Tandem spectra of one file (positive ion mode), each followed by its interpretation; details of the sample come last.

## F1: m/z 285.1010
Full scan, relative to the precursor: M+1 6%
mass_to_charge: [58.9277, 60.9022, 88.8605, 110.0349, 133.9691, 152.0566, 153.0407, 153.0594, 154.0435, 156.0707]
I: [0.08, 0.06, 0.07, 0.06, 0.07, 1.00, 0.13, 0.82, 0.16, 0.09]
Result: Likely formula C10H13N5O5 ([M+H]+, ion C10H14N5O5+). Class: Purine nucleosides. The selected precursor is its M+1 isotope peak. (p = 0.93). It comes off at 545 s.

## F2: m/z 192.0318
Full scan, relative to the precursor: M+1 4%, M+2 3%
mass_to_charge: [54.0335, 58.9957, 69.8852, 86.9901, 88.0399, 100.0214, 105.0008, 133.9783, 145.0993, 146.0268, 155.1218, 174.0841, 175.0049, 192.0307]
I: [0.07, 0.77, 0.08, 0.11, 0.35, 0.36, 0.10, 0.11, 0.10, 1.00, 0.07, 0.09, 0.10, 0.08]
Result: Tentatively 2-methyl-1,3-thiazolidine-2,4-dicarboxylic acid, CC1(C(=O)O)NC(C(=O)O)CS1 (C6H9NO4S, [M+H]+). (p = 0.59). It comes off at 620 s.
Annotated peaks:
  m/z 192.0307 C6H10NO4S+ (precursor)
  m/z 146.0268 C5H8NO2S+ loss of CH2O2
  m/z 105.0008 C3H5O2S+ loss of C3H5NO2
  m/z 100.0214 C4H6NS+ loss of C2H4O4
  m/z 88.0399 C3H6NO2+
  m/z 86.9901 C3H3OS+
  m/z 58.9957 C2H3S+
  m/z 54.0335 C3H4N+
Structure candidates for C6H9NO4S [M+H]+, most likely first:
  2-methyl-1,3-thiazolidine-2,4-dicarboxylic acid, CC1(C(=O)O)NC(C(=O)O)CS1, p=59%
  2-(carboxymethyl)-1,3-thiazolidine-4-carboxylic acid, O=C(O)CC1NC(C(=O)O)CS1, p=6%
  thiomorpholine-3,5-dicarboxylic acid, O=C(O)C1CSCC(C(=O)O)N1, p=6%
  thiomorpholine-2,5-dicarboxylic acid, O=C(O)C1CSC(C(=O)O)CN1, p=5%
  2-methyl-1,3-thiazolidine-2,5-dicarboxylic acid, CC1(C(=O)O)NCC(C(=O)O)S1, p=4%
  other, p=20%

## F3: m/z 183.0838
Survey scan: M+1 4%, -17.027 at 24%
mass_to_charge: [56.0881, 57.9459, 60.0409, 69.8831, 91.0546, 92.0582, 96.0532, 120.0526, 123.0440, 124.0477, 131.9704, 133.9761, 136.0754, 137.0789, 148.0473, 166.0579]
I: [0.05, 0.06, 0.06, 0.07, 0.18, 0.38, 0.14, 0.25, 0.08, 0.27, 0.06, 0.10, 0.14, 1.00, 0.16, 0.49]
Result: Ion formula C9H12NO3+; adduct and structure open. The selected precursor is its M+1 isotope peak. It comes off at 595 s.

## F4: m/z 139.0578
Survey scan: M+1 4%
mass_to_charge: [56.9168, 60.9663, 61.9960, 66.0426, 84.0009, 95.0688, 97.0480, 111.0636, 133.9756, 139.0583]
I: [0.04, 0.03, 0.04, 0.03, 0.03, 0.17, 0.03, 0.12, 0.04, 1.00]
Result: Ion formula C7H8NO2+; adduct and structure open. The selected precursor is its M+1 isotope peak. It comes off at 583 s.

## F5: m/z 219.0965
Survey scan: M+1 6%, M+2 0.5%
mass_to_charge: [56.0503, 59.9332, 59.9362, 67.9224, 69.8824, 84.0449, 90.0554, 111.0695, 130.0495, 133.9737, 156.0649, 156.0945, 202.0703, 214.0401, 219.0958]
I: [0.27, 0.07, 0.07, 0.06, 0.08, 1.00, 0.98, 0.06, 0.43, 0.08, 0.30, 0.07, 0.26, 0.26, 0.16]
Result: Tentatively CC(NC(=O)CCC(N)C(=O)O)C(=O)O (C8H14N2O5, [M+H]+). Class: Carboxylic acids and derivatives. (p = 0.65). It comes off at 673 s.
Annotated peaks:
  m/z 219.0958 C8H15N2O5+ (precursor)
  m/z 202.0703 C8H12NO5+ loss of NH3
  m/z 156.0649 C7H10NO3+ loss of CH5NO2
  m/z 130.0495 C5H8NO3+ loss of C3H7NO2
  m/z 90.0554 C3H8NO2+
  m/z 84.0449 C4H6NO+
  m/z 56.0503 C3H6N+
Structure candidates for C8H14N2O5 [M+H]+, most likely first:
  CC(NC(=O)CCC(N)C(=O)O)C(=O)O, p=65%
  other, p=35%

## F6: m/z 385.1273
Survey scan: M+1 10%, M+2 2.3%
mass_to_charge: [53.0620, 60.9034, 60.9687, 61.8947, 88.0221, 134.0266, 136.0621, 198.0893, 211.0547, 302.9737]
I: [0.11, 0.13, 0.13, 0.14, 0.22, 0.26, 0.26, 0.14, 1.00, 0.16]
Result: Tentatively S-adenosylhomocysteine, Nc1ncnc2c1ncn2C1OC(CSCCC(N)C(=O)O)C(O)C1O (C14H20N6O5S, [M+H]+). Class: 5'-deoxyribonucleosides. (p = 0.62). It comes off at 626 s.
Annotated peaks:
  m/z 211.0547 C9H11N2O2S+
  m/z 136.0621 C5H6N5+
  m/z 134.0266 C4H8NO2S+
  m/z 88.0221 C3H6NS+
Structure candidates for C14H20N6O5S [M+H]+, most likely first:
  S-adenosylhomocysteine, Nc1ncnc2c1ncn2C1OC(CSCCC(N)C(=O)O)C(O)C1O, p=62%
  Nc1ncnc2c(C3OC(CSCCC(N)C(=O)O)C(O)C3O)[nH]nc12, p=4%
  other, p=34%

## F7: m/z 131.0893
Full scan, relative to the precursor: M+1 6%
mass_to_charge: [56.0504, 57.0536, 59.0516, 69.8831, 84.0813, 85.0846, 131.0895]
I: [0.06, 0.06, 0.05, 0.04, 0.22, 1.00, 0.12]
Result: Neutral losses: CH2O2 to 85.0846. It comes off at 605 s.

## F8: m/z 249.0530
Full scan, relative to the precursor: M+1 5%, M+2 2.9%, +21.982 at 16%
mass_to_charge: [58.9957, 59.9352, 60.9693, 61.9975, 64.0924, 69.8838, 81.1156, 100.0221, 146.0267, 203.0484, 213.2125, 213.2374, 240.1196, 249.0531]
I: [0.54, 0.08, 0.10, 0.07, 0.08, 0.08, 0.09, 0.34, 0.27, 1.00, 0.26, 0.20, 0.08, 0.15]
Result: Ion formula probably C8H13N2O5S+. (p = 0.76). It comes off at 619 s.
Annotated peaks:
  m/z 249.0531 C8H13N2O5S+ (precursor)
  m/z 203.0484 C7H11N2O3S+ loss of CH2O2
  m/z 146.0267 C5H8NO2S+
  m/z 100.0221 C4H6NS+
  m/z 58.9957 C2H3S+

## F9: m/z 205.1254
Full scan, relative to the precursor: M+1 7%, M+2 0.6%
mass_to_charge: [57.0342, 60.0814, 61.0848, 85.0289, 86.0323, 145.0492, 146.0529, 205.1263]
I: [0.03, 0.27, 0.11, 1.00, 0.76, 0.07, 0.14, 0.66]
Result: Ion formula C9H18NO4+; adduct and structure open. Class: Carboxylic acids and derivatives. The selected precursor is its M+1 isotope peak. (p = 0.98). It comes off at 568 s.

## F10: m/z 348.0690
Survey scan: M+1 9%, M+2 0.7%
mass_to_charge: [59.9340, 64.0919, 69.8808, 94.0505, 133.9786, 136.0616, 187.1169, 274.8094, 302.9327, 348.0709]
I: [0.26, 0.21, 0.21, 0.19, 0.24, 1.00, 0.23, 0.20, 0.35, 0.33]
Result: Likely formula C10H14N5O7P ([M+H]+, ion C10H15N5O7P+). It comes off at 613 s.

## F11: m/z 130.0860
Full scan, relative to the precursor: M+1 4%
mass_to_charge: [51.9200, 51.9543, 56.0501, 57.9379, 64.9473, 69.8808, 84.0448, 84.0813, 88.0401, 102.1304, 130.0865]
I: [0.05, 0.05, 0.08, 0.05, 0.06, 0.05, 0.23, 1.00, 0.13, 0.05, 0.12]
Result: Tentatively Pipecolic acid, O=C(O)C1CCCCN1 (C6H11NO2, [M+H]+). (p = 0.67). It comes off at 631 s.
Annotated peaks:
  m/z 130.0865 C6H12NO2+ (precursor)
  m/z 88.0401 C3H6NO2+ loss of C3H6
  m/z 84.0813 C5H10N+ loss of CH2O2
  m/z 84.0448 C4H6NO+ loss of C2H6O
  m/z 56.0501 C3H6N+ loss of C3H6O2
Structure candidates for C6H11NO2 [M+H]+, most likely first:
  Pipecolic acid, O=C(O)C1CCCCN1, p=67%
  other, p=33%

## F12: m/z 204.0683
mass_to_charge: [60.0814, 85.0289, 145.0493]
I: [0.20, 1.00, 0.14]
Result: Candidate ion formulas, none certain: C8H14NO3S+ (score 0.88, explains 84%). Assuming C8H14NO3S+: fragments: 85.0289 C4H5O2+, 60.0814 C3H10N+. The spectrum may be mixed. It comes off at 578 s.

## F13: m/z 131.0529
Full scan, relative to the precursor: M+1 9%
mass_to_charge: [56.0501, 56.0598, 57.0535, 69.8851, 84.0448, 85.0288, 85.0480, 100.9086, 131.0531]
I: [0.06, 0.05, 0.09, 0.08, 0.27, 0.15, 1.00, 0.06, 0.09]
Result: Ion formula C5H8NO3+; adduct and structure open. The selected precursor is its M+1 isotope peak. It comes off at 683 s.

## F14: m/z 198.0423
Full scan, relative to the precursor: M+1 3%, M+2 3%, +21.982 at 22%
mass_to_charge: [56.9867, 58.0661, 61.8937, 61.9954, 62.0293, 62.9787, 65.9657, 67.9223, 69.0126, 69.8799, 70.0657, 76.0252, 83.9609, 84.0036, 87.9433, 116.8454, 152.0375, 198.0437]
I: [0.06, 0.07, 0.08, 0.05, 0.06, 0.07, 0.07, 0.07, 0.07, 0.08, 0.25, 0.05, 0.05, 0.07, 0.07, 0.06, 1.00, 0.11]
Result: Ion formula probably C5H12NO5S+. Class: Carboxylic acids and derivatives. (p = 0.58). It comes off at 605 s.
Annotated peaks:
  m/z 198.0437 C5H12NO5S+ (precursor)
  m/z 152.0375 C4H10NO3S+ loss of CH2O2
  m/z 70.0657 C4H8N+
  m/z 58.0661 C3H8N+
Structure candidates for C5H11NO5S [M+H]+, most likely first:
  Tauropine, CC(NCCS(=O)(=O)O)C(=O)O, p=10%
  other, p=90%

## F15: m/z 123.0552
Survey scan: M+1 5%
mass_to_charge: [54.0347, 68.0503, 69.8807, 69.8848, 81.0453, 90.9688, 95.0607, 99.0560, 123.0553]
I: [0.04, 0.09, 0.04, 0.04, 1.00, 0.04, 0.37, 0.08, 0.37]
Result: [M+H-H2O]+ of C6H8N2O2, probably imidazole propionate, O=C(O)CCc1c[nH]cn1. Class: Azoles. (p = 0.81). It comes off at 538 s.
Annotated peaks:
  m/z 123.0553 C6H7N2O+ (precursor)
  m/z 95.0607 C5H7N2+ loss of CO
  m/z 81.0453 C4H5N2+ loss of C2H2O
  m/z 68.0503 C4H6N+ loss of C2HNO
Structure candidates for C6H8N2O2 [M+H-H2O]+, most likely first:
  imidazole propionate, O=C(O)CCc1c[nH]cn1, p=81%
  other, p=19%

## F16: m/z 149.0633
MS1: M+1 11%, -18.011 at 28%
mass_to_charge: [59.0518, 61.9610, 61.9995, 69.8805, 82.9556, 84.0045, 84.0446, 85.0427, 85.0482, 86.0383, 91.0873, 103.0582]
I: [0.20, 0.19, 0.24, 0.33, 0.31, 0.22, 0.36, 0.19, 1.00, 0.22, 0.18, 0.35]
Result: Ion formula C5H10NO4+; adduct and structure open. The selected precursor is its M+1 isotope peak. It comes off at 678 s.

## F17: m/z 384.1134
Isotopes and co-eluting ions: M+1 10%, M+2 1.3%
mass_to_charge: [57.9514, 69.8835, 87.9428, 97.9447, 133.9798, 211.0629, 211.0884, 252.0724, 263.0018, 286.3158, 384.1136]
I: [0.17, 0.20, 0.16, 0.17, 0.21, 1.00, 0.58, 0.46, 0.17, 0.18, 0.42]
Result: Ion formula probably C14H18N5O8+. A better scan would help confirm this. It comes off at 637 s.

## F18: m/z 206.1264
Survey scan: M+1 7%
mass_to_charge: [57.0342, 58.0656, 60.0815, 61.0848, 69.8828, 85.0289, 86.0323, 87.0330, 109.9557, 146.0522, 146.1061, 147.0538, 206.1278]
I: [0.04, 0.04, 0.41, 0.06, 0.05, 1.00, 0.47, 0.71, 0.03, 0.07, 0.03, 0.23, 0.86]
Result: Neutral losses: C3H9N to 147.0538. It comes off at 573 s.

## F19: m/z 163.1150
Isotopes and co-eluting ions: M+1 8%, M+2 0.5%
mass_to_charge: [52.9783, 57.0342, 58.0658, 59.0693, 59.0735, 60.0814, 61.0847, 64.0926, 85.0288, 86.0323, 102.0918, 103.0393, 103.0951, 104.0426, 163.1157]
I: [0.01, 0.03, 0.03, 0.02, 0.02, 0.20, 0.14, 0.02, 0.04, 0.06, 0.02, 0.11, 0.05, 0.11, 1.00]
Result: Ion formula C7H16NO3+; adduct and structure open. The selected precursor is its M+1 isotope peak. (p = 0.98). It comes off at 708 s.

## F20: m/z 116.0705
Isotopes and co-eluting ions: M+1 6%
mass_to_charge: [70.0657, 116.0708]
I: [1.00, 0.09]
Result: Ion formula C5H10NO2+; adduct and structure open. Class: Carboxylic acids and derivatives. A better scan would help confirm this. (p = 0.90). It comes off at 638 s.
Annotated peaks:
  m/z 116.0708 C5H10NO2+ (precursor)
  m/z 70.0657 C4H8N+ loss of CH2O2
Structure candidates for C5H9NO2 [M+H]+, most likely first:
  Proline, O=C(O)C1CCCN1, p=26%
  other, p=74%

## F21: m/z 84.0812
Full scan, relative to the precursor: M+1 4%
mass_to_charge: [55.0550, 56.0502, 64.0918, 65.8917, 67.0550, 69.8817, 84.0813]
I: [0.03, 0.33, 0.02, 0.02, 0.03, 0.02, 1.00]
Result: Neutral losses: C2H4 to 56.0502. It comes off at 602 s.

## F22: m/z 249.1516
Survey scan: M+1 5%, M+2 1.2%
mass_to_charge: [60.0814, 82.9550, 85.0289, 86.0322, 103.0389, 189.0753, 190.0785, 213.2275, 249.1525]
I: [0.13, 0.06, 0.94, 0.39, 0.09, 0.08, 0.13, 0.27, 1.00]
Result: A weak lead: CAR 4:0;O, C11H21NO5, [M+H]+. The selected precursor is its M+1 isotope peak. (p = 0.67). It comes off at 583 s.

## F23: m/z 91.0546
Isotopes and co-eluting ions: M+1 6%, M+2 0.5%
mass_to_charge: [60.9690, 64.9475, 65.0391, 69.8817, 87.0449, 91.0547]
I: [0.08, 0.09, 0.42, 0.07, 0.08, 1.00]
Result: Candidate ion formulas, none certain: C4H8FO+ (score 1.00, explains 36%). The first would be C4H7FO as [M+H]+. It comes off at 598 s.

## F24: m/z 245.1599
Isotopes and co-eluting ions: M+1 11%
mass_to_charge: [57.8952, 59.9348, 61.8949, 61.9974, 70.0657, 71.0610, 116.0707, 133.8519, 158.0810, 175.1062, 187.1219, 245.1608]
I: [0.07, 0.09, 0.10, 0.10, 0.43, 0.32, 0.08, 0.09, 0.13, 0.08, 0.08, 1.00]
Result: Ion formula probably C10H21N4O3+. Class: Carboxylic acids and derivatives. (p = 0.83). It comes off at 599 s.
Annotated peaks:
  m/z 245.1608 C10H21N4O3+ (precursor)
  m/z 158.0810 C7H12NO3+ loss of C3H9N3
  m/z 116.0707 C5H10NO2+
  m/z 71.0610 C3H7N2+
  m/z 70.0657 C4H8N+

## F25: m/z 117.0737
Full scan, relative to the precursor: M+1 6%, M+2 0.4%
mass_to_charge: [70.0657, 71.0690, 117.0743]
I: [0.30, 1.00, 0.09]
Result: Ion formula probably C5H10NO2+. The selected precursor is its M+1 isotope peak. It comes off at 641 s.

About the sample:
Organism or sample type: Mus musculus
Mass spectrometer: Thermo Q Exactive Orbitrap
Run details: treatment: vehicle (PBS); health: oxygen-induced retinopathy; material: retina; strain: C57BL/6J; time: postnatal day 17; chromatography: HILIC; SeQuant ZIC-pHILIC (150 x 2.1mm, 5um)
Title: Exogenous L-serine supply protects against retinopathy of prematurity in a murine model
